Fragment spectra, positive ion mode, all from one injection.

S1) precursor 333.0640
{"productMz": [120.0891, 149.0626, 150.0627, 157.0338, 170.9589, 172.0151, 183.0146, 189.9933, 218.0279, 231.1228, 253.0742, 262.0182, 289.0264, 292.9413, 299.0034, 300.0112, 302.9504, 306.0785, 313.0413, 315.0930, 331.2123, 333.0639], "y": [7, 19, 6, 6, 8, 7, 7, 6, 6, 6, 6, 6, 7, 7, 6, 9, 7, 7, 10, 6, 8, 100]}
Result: The ion is C12H14N4NaO4S+. Another ion of the same compound would help confirm this. Observed at 143 s.

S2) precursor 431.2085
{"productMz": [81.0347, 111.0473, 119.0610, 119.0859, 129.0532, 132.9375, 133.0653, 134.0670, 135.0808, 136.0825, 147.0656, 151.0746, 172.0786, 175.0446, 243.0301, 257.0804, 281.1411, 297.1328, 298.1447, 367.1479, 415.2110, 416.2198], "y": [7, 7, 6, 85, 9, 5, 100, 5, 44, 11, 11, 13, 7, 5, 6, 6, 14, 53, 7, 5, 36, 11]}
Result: Ion formula probably C24H31O7+. A better scan would help confirm this. Observed at 200 s.

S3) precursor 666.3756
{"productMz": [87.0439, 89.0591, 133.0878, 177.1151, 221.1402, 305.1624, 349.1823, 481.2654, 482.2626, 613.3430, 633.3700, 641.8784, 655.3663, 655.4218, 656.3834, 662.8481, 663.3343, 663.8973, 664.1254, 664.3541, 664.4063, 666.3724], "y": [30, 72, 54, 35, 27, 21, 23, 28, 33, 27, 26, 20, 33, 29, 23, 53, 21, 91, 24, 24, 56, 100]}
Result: No confident formula. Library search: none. Observed at 133 s.

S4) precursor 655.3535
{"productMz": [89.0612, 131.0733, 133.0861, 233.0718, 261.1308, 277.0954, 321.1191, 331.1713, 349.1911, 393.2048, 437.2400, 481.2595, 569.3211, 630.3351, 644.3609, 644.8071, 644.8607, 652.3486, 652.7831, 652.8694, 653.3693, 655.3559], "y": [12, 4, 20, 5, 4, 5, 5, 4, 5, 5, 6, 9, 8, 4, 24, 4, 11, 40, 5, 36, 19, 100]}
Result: Main product ions: 261.1308 C10H22NaO6+, 133.0861 C6H13O3+, 89.0612 C4H9O2+. Ion formula probably C28H56NaO15+. Observed at 131 s.

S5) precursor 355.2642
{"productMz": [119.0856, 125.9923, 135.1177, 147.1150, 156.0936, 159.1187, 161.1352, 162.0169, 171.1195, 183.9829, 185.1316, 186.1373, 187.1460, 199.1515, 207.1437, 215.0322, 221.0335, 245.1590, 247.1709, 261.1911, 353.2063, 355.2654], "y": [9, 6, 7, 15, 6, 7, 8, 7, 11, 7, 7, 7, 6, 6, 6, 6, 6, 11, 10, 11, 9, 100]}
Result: The ion is C24H35O2+. A better scan would help confirm this. Observed at 177 s.

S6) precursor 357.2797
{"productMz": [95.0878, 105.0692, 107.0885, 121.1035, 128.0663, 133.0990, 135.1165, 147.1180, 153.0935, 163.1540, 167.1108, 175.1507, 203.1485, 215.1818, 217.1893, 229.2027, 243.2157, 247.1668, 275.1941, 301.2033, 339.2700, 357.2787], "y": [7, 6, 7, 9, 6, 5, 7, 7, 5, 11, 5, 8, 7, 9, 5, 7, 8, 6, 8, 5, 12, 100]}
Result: Neutral losses: H2O to 339.2700. The ion is C24H37O2+. Observed at 212 s.

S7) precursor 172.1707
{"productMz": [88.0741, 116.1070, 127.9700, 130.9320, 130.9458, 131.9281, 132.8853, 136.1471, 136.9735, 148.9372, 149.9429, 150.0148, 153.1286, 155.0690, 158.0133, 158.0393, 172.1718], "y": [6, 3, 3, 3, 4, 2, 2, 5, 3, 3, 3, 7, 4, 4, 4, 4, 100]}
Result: Ion formula probably C10H22NO+. A better scan would help confirm this. Observed at 185 s.

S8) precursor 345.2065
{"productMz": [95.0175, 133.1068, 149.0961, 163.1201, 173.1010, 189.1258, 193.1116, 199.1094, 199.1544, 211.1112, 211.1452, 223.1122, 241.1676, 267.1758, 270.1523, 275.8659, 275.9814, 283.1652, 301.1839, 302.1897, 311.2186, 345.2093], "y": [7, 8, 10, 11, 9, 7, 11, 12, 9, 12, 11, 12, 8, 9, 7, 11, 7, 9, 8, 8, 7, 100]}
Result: The ion is C21H29O4+. A better scan would help confirm this. Observed at 155 s.

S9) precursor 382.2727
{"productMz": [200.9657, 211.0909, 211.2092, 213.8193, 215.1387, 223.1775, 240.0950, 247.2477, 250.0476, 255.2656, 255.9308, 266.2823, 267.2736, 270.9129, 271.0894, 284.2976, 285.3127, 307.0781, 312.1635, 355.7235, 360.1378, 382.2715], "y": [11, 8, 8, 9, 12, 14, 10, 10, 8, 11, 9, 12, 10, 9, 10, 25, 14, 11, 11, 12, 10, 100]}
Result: Neutral losses: H3PO4 to 284.2976. Ion formula probably C18H41NO5P+. A better scan would help confirm this. Observed at 211 s.

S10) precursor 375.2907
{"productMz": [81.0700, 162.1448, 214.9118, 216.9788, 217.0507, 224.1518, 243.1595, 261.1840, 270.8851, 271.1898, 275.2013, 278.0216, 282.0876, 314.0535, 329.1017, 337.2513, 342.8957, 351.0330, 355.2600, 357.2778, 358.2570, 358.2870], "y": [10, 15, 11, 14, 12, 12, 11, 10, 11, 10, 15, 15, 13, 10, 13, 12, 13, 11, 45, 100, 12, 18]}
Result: Ion formula probably C24H39O3+. Observed at 214 s.

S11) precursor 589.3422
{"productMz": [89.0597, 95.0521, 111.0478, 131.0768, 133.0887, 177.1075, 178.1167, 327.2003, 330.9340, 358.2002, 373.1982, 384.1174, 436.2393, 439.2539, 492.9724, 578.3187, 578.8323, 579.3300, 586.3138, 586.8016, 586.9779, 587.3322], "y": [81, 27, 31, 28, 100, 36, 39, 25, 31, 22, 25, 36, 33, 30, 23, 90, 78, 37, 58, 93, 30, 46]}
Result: No confident formula. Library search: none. Observed at 130 s.

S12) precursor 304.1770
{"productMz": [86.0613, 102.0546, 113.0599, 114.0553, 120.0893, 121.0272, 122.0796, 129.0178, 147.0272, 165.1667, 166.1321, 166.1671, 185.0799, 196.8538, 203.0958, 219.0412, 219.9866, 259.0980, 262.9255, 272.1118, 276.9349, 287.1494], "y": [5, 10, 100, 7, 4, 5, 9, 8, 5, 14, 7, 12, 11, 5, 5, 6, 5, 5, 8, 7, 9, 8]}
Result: Ion formula probably C14H26NO6+. A better scan would help confirm this. Observed at 180 s.

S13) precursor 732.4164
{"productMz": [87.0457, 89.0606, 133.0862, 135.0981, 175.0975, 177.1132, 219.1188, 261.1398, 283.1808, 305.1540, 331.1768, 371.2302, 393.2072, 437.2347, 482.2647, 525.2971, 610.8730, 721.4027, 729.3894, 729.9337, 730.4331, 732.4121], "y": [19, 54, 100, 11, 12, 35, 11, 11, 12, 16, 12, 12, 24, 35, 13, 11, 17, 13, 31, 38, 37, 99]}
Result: No confident formula. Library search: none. Observed at 135 s.

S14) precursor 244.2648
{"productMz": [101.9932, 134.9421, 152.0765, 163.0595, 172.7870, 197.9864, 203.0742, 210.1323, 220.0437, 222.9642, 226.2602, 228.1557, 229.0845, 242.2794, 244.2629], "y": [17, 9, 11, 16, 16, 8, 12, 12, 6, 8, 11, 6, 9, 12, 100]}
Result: Ion formula probably C15H34NO+. A better scan would help confirm this. Much of the strong signal is not assigned to this ion. Observed at 193 s.

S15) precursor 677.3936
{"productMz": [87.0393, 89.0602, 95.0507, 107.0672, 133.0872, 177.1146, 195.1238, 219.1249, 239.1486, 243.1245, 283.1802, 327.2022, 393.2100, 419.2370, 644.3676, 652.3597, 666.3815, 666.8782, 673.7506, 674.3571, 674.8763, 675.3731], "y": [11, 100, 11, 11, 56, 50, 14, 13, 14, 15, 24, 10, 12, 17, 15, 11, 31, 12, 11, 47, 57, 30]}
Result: Ion formula probably C32H53N8O8+. This spectrum alone may not be enough to confirm it. Observed at 134 s.

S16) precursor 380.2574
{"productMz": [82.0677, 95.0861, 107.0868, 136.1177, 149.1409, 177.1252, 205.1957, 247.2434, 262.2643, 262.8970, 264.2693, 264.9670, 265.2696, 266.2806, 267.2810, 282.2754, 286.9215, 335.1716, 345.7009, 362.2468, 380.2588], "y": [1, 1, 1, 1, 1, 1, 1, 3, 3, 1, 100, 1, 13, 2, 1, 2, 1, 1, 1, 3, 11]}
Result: The ion is C18H39NO5P+. A better scan would help confirm this. Much of the strong signal is not assigned to this ion. Observed at 203 s.

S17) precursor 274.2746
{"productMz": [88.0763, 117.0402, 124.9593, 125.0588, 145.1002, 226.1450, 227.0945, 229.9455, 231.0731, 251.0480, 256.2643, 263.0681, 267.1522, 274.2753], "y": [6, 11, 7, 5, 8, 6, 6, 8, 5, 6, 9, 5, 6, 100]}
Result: Neutral losses: H2O to 256.2643. Assigned ions: 256.2643 C16H34NO+, 88.0763 C4H10NO+. Ion formula probably C16H36NO2+. Observed at 178 s.

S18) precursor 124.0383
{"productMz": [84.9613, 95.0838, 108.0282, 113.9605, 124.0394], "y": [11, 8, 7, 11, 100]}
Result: Ion formula probably C6H6NO2+. A better scan would help confirm this. Observed at 185 s.

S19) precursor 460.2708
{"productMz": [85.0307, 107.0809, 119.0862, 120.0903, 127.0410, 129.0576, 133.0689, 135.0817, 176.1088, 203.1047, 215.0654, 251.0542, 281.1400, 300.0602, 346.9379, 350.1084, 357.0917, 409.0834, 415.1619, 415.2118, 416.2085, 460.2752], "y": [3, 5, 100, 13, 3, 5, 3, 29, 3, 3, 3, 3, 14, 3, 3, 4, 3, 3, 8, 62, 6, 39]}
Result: Neutral losses: C2H7N to 415.2118. Fragments: 415.2118 C24H31O6+, 135.0817 C9H11O+, 119.0862 C9H11+. Ion formula probably C26H38NO6+. Observed at 201 s.

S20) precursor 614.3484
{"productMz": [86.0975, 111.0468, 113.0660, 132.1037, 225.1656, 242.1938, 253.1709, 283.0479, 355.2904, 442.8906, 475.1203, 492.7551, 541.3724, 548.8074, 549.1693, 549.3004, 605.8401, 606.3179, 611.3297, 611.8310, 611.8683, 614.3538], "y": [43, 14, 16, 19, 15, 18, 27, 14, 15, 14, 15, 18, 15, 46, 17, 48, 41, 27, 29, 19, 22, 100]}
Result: No confident formula. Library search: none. Observed at 133 s.

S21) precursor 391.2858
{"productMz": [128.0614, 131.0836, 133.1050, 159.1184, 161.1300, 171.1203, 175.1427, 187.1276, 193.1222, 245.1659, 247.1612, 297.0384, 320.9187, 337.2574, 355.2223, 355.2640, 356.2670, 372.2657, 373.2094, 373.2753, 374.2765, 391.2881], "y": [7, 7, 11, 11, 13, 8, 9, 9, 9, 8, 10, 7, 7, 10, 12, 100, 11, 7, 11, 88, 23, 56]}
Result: Neutral losses: H2O to 373.2753, 2 H2O to 355.2640. Ion C24H39O4+, likely [M+H]+ of C24H38O4; structure open. Class: Steroids and steroid derivatives. Observed at 168 s.

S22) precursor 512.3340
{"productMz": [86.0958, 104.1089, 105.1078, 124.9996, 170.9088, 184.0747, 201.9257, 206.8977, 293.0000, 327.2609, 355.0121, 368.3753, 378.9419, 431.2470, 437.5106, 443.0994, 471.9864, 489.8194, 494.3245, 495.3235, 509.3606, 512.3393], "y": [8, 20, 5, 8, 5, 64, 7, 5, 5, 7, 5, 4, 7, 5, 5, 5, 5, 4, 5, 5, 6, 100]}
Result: Main product ions: 494.3245 C24H49NO7P+, 184.0747 C5H15NO4P+, 124.9996 C2H6O4P+, 86.0958 C5H12N+. Ion C24H51NO8P+, likely [M+H]+ of C24H50NO8P; structure open. Class: Glycerophospholipids. Observed at 213 s.

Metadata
Source: Mus musculus
MS platform: Bruker impact HD (Q-TOF)
Preparation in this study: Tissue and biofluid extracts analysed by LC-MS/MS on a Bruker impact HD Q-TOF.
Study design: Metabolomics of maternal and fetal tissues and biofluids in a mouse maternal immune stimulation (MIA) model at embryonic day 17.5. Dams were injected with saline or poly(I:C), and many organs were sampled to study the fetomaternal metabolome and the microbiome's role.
Sample: time: embryonic day 17.5; treatment: poly(I:C) (maternal immune stimulation); material: serum
Study: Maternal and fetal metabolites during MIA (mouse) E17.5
